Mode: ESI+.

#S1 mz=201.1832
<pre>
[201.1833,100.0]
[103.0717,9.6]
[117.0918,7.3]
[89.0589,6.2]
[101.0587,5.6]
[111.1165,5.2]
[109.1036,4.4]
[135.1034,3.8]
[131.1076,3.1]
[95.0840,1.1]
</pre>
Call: Composition C12H25O2+; not identified further. Estimated probability 1.00. Eluted at 6.3 min.
Assigned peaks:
  m/z 95.0840 C7H11+
  m/z 101.0587 C5H9O2+
  m/z 111.1165 C8H15+ (C4H10O2 lost)
  m/z 117.0918 C6H13O2+ (C6H12 lost)
  m/z 131.1076 C7H15O2+ (C5H10 lost)
  m/z 201.1833 precursor

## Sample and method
Source given for the study: environmental samples
Mass spectrometer: maXis
Method: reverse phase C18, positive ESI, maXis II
Material: soil swab near human cadaver
Treatment: cadaver decomposition
Setting: temperate forest facility
Project: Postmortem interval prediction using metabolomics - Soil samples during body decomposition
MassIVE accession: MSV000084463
